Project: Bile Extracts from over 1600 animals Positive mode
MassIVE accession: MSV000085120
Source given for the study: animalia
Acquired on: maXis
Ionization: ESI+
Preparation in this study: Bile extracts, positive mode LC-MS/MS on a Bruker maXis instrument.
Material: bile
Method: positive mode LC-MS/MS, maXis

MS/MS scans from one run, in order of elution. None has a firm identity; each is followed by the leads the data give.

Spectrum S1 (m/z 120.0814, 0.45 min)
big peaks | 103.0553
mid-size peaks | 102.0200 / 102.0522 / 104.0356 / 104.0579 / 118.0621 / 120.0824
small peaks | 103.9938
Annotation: Tentative composition C8H10N+. A better scan would help confirm this.
Peak formulas, by exact mass: m/z 120.0824 C8H10N+ (precursor) | m/z 103.0553 C8H7+ (NH3 lost)

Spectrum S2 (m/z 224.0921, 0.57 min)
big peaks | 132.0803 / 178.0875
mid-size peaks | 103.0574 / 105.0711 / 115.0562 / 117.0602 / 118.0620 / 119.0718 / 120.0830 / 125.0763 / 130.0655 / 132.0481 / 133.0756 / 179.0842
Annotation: C11H14NO4+; most likely C11H13NO4 as [M+H]+. No structure assigned. A better scan would help confirm this.
Peak formulas, by exact mass: m/z 178.0875 C10H12NO2+ (CH2O2 lost) | m/z 132.0803 C9H10N+ (C2H4O4 lost) | m/z 130.0655 C9H8N+ (C2H6O4 lost) | m/z 119.0718 C5H11O3+ | m/z 105.0711 C8H9+

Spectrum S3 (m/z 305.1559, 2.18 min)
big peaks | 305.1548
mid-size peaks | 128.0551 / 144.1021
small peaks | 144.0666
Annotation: Ion formula C12H26NaO7+; adduct and structure open. Another ion of the same compound would help confirm this.

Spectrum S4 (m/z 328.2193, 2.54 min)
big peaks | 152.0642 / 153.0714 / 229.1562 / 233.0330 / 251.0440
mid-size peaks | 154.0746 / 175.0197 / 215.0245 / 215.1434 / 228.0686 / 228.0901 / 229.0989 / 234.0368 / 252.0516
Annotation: Tentative composition C16H30N3O4+. A better scan would help confirm this. Much of the strong signal is not assigned to this ion.

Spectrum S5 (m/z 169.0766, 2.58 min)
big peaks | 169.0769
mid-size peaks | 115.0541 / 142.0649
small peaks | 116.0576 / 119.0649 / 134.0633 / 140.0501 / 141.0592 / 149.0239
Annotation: C11H9N2+; most likely C11H8N2 as [M+H]+. No structure assigned. Class: Indoles and derivatives.
Peak formulas, by exact mass: m/z 169.0769 C11H9N2+ (precursor) | m/z 142.0649 C10H8N+ (HCN lost) | m/z 140.0501 C10H6N+ (CH3N lost) | m/z 115.0541 C9H7+ (C2H2N2 lost)
Candidates for C11H8N2 [M+H]+, with the chance of each: Norharman, c1ccc2c(c1)[nH]c1cnccc12 (0.06) | Carboline, c1ccc2c(c1)[nH]c1ncccc12 (0.05) | something else (0.89)

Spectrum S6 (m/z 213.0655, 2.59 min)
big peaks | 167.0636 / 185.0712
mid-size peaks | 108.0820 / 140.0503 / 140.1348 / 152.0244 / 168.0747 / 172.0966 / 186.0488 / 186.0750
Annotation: C12H9N2O2+; most likely C12H8N2O2 as [M+H]+. No structure assigned. A better scan would help confirm this.
Peak formulas, by exact mass: m/z 185.0712 C11H9N2O+ (CO lost) | m/z 140.0503 C10H6N+ (C2H3NO2 lost)
Candidates for C12H8N2O2 [M+H]+, with the chance of each: 9H-beta-carboline-3-carboxylic acid, O=C(O)c1cc2c3ccccc3nc-2c[nH]1 (0.11) | 9H-pyrido[3,4-b]indole-3-carboxylic acid, O=C(O)c1cc2c(cn1)[nH]c1ccccc12 (0.04) | something else (0.85)

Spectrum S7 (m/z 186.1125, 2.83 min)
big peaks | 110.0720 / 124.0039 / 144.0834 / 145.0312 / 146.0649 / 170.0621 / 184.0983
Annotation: Tentative composition C9H16NO3+. Another ion of the same compound would help confirm this.

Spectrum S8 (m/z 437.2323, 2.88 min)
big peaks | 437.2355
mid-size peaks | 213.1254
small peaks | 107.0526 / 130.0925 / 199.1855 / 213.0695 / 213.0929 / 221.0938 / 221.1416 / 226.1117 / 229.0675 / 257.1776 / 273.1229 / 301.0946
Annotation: Tentative composition C18H38NaO10+. Another ion of the same compound would help confirm this.
Peak formulas, by exact mass: m/z 437.2355 C18H38NaO10+ (precursor) | m/z 213.0929 C14H13O2+

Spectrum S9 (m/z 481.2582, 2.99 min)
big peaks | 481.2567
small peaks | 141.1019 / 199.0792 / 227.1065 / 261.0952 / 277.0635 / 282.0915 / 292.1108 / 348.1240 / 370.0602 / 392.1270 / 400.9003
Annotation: Ion formula C20H42NaO11+; adduct and structure open. Another ion of the same compound would help confirm this.

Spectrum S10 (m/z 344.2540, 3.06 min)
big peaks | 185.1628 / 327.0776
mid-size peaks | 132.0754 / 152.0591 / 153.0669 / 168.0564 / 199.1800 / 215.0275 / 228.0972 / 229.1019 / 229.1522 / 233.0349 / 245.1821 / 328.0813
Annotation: Tentative composition C17H34N3O4+. A better scan would help confirm this. Much of the strong signal is not assigned to this ion.

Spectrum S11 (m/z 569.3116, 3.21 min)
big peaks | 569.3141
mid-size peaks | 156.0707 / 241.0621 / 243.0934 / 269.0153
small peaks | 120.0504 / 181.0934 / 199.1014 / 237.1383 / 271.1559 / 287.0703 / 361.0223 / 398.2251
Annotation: Tentative composition C24H50NaO13+. Another ion of the same compound would help confirm this.

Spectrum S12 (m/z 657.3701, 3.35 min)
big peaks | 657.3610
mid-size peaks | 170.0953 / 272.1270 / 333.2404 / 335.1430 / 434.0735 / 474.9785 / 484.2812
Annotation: Tentative composition C28H58NaO15+. Another ion of the same compound would help confirm this.

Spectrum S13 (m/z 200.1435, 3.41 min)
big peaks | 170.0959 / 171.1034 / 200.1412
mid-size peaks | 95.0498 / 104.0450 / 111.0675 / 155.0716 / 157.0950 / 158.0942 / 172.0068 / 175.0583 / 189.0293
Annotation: C14H18N+; most likely C14H17N as [M+H]+. No structure assigned. A better scan would help confirm this.
Peak formulas, by exact mass: m/z 200.1412 C14H18N+ (precursor) | m/z 170.0959 C12H12N+ (C2H6 lost)

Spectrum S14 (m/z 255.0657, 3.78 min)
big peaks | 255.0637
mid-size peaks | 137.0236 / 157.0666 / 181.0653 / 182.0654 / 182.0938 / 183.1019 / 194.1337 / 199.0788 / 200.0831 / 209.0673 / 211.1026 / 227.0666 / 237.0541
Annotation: Ion formula C15H11O4+; adduct and structure open.

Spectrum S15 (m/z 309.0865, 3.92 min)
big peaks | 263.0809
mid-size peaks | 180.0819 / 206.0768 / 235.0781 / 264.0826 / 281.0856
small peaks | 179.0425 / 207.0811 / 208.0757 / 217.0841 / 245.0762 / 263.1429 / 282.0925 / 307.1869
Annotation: Tentative composition C17H13N2O4+.
Peak formulas, by exact mass: m/z 263.0809 C16H11N2O2+ (CH2O2 lost) | m/z 180.0819 C13H10N+
Candidates for C17H12N2O4 [M+H]+, with the chance of each: Flazin, O=C(O)c1cc2c([nH]c3ccccc32)c(-c2ccc(CO)o2)n1 (0.39) | something else (0.61)

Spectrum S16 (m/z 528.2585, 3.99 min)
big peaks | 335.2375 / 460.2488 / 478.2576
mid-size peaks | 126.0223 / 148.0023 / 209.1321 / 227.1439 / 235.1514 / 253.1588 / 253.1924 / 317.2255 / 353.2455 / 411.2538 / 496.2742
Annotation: Tentative composition C26H42NO8S+. A better scan would help confirm this.
Peak formulas, by exact mass: m/z 411.2538 C23H39O4S+ | m/z 353.2455 C24H33O2+ | m/z 253.1924 C19H25+ | m/z 209.1321 C16H17+ | m/z 126.0223 C2H8NO3S+

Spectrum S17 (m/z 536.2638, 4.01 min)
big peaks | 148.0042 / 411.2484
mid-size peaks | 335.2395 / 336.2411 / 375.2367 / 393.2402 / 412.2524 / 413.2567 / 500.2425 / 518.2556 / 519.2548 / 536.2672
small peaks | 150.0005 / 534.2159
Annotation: [M+Na]+ of C26H43NO7S; a weak lead is CC(CCC(=O)NCCS(=O)(=O)O)C1CCC2C3C(O)CC4CC(O)CCC4(C)C3CC(=O)C12C or something close to it. Class: Steroids and steroid derivatives.
Peak formulas, by exact mass: m/z 536.2672 C26H43NNaO7S+ (precursor) | m/z 518.2556 C26H41NNaO6S+ (H2O lost)

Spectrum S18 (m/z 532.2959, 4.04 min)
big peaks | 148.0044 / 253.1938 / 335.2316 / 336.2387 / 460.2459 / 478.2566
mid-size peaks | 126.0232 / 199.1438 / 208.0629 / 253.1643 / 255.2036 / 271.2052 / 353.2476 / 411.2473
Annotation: Tentative composition C26H46NO8S+.
Peak formulas, by exact mass: m/z 478.2566 C26H40NO5S+ (3 H2O lost) | m/z 460.2459 C26H38NO4S+ (H8O4 lost) | m/z 271.2052 C19H27O+ | m/z 253.1938 C19H25+ | m/z 208.0629 C7H14NO4S+ | m/z 126.0232 C2H8NO3S+

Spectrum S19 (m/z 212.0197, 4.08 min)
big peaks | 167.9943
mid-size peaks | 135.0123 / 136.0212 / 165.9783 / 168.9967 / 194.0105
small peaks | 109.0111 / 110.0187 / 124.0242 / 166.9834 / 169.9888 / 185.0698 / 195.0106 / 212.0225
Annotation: [M+H]+ of C9H9NOS2, probably 2-(1,3-benzothiazol-2-ylsulfanyl)ethanol, OCCSc1nc2ccccc2s1. Class: Benzothiazoles.
Peak formulas, by exact mass: m/z 194.0105 C9H8NS2+ (H2O lost) | m/z 167.9943 C7H6NS2+ (C2H4O lost) | m/z 165.9783 C7H4NS2+ (C2H6O lost) | m/z 136.0212 C7H6NS+ (C2H4OS lost)
Candidates for C9H9NOS2 [M+H]+, with the chance of each: 2-(1,3-benzothiazol-2-ylsulfanyl)ethanol, OCCSc1nc2ccccc2s1 (0.72) | 1-(1,3-benzothiazol-2-ylsulfanyl)ethanol, CC(O)Sc1nc2ccccc2s1 (0.03) | 2-(2,1-benzothiazol-3-ylsulfanyl)ethanol, OCCSc1snc2ccccc12 (0.03) | something else (0.22)

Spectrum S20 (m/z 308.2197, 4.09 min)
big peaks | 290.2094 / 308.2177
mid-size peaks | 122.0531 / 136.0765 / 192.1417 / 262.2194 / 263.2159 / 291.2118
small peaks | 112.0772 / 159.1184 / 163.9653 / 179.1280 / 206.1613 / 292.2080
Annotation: C18H30NO3+; most likely C18H29NO3 as [M+H]+. No structure assigned. A better scan would help confirm this.
Peak formulas, by exact mass: m/z 290.2094 C18H28NO2+ (H2O lost) | m/z 159.1184 C12H15+ | m/z 136.0765 C8H10NO+ | m/z 112.0772 C6H10NO+

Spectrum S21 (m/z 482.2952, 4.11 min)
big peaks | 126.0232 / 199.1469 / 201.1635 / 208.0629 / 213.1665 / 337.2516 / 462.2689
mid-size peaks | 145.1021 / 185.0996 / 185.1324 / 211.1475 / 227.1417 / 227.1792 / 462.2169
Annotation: Candidate ion formulas, none certain: C26H44NO5S+ (88% of fragment height). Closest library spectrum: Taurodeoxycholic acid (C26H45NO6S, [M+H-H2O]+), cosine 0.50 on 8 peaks; too weak to name it.

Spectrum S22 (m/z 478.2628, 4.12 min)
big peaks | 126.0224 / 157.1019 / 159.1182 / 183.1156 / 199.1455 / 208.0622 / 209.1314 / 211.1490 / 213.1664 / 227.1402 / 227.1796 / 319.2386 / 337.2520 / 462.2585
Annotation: [M+H-2H2O]+ of C26H43NO7S; a weak lead is CC(CCC(=O)NCCS(=O)(=O)O)C1CCC2C3C(O)CC4CC(=O)CCC4(C)C3CC(O)C12C or something close to it.
Peak formulas, by exact mass: m/z 319.2386 C24H31+ | m/z 227.1796 C17H23+ | m/z 227.1402 C16H19O+ | m/z 213.1664 C13H25S+ | m/z 209.1314 C16H17+ | m/z 199.1455 C15H19+ | m/z 183.1156 C14H15+ | m/z 157.1019 C12H13+ | m/z 126.0224 C2H8NO3S+

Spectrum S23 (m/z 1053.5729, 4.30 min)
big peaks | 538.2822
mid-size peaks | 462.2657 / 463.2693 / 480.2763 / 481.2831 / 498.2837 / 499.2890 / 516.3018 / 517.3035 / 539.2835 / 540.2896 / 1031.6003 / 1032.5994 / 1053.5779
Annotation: Ion formula C52H90N2NaO14S2+; adduct and structure open. Much of the strong signal is not assigned to this ion.

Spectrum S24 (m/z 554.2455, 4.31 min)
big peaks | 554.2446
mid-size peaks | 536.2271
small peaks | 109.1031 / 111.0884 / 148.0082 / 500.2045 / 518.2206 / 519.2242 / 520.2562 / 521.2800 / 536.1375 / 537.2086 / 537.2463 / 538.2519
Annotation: Neutral losses: H2S to 520.2562, 2 H2O to 518.2206. Candidate ion formulas, none certain: C31H35F3N3OS+ (77% of fragment height). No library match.

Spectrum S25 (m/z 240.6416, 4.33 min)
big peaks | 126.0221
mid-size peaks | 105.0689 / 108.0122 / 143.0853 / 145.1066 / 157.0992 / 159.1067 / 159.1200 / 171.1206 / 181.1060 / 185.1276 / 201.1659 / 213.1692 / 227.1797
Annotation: Formula: undetermined. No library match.

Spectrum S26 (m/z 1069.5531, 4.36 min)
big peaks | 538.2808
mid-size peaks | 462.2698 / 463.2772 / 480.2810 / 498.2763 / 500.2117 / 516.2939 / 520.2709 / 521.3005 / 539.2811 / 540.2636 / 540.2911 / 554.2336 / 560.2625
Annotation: Tentative composition C52H90KN2O14S2+. Another ion of the same compound would help confirm this. Much of the strong signal is not assigned to this ion.

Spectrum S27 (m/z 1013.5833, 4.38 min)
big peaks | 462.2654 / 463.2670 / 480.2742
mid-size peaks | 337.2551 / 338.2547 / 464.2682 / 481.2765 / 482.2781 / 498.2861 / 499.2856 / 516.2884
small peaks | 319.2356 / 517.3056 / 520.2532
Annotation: Tentative composition C52H89N2O13S2+. Another ion of the same compound would help confirm this.

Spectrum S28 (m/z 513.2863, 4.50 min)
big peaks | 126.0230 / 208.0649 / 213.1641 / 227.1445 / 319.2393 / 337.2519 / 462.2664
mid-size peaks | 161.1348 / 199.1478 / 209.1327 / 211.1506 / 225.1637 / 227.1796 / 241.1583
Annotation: C27H45O7S+; most likely C27H48O9S as [M+H-2H2O]+. No structure assigned. Class: Steroids and steroid derivatives. A better scan would help confirm this.
Peak formulas, by exact mass: m/z 319.2393 C24H31+ | m/z 241.1583 C17H21O+ | m/z 227.1796 C17H23+ | m/z 225.1637 C17H21+ | m/z 213.1641 C16H21+ | m/z 211.1506 C13H23S+ | m/z 209.1327 C16H17+ | m/z 199.1478 C15H19+ | m/z 161.1348 C9H21S+
Candidates for C27H48O9S [M+H-2H2O]+, with the chance of each: 5beta-scymnol sulfate, CC(CCC(O)C(CO)COS(=O)(=O)O)C1CCC2C3C(O)CC4CC(O)CCC4(C)C3CC(O)C12C (0.35) | something else (0.65)

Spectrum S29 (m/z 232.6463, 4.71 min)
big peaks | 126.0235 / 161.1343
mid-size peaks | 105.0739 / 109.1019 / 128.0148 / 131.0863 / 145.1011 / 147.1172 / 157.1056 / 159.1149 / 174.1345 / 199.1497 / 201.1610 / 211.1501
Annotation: Formula: undetermined. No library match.
